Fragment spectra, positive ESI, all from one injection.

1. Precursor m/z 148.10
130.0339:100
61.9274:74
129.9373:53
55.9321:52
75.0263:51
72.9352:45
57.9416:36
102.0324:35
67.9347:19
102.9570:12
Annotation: Reads as inorganic or metal-containing ion. A better scan would help confirm this. Confidence 0.78. The spectrum may be mixed. RT 0.2 min.

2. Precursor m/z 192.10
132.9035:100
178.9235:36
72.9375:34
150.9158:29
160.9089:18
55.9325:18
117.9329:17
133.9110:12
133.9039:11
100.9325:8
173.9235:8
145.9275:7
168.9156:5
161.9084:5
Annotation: Reads as inorganic or metal-containing ion. Confidence 0.80. RT 0.2 min.

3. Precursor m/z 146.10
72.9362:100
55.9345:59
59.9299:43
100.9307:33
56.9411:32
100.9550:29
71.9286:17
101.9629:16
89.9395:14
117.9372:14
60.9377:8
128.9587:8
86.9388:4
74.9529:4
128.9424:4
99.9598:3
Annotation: Reads as inorganic or metal-containing ion. Confidence 0.80. RT 0.2 min.

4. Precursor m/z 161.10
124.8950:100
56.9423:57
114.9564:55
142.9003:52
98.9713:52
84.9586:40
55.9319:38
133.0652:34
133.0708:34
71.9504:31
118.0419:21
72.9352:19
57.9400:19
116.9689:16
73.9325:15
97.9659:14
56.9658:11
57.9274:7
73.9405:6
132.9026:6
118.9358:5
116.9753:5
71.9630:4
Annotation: Reads as inorganic or metal-containing ion. A better scan would help confirm this. Confidence 0.78. RT 0.2 min.

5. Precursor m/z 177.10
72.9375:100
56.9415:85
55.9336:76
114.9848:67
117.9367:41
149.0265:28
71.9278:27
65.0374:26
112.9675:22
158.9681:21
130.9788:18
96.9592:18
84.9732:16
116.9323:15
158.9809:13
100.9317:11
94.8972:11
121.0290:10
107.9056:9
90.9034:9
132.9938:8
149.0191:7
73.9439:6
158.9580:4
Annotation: Reads as inorganic or metal-containing ion. Confidence 0.80. RT 0.2 min.

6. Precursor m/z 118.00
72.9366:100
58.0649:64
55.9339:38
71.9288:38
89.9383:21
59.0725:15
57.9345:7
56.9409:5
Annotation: Reads as inorganic or metal-containing ion. Confidence 0.80. RT 0.2 min.

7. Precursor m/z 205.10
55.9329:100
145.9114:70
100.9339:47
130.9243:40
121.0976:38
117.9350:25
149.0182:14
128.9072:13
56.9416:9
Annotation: Reads as inorganic or metal-containing ion. A better scan would help confirm this. Confidence 0.78. RT 0.2 min.

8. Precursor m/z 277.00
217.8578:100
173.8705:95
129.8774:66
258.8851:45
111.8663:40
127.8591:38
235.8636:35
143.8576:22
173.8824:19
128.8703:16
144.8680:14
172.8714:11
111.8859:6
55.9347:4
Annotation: Reads as inorganic or metal-containing ion. Confidence 0.80. RT 0.2 min.

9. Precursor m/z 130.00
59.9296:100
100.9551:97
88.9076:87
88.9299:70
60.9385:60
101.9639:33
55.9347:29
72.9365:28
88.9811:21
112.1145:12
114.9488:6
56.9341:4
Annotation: Reads as inorganic or metal-containing ion. Confidence 0.80. RT 0.2 min.

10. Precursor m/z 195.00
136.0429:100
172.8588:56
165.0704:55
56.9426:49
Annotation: Reads as inorganic or metal-containing ion. A better scan would help confirm this. Confidence 0.78. RT 0.2 min.

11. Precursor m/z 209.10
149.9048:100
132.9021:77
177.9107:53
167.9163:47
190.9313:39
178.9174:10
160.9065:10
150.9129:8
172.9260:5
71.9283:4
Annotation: Reads as inorganic or metal-containing ion. Confidence 0.80. RT 0.2 min.

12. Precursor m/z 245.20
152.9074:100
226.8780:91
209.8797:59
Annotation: Reads as inorganic or metal-containing ion. A better scan would help confirm this. Confidence 0.78. RT 0.2 min.

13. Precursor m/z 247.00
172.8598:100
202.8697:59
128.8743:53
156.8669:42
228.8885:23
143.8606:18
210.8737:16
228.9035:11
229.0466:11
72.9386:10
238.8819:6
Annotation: Reads as inorganic or metal-containing ion. Confidence 0.80. RT 0.2 min.

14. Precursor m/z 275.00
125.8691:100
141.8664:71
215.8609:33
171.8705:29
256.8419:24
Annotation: Reads as inorganic or metal-containing ion. A better scan would help confirm this. Confidence 0.78. RT 0.2 min.

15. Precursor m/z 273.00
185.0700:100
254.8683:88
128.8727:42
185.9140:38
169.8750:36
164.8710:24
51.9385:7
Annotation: Reads as inorganic or metal-containing ion. A better scan would help confirm this. Confidence 0.78. RT 0.2 min.

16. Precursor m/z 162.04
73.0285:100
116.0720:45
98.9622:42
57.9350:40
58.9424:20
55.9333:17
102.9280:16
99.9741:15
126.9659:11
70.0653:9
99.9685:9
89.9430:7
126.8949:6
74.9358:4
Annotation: No annotation. RT 0.2 min.

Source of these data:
MS platform: ABI Sciex 5600 TripleTOF
Study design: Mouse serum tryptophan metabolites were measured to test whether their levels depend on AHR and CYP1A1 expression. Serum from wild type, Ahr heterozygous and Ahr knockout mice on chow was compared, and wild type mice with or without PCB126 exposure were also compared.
Run type: standard
Sample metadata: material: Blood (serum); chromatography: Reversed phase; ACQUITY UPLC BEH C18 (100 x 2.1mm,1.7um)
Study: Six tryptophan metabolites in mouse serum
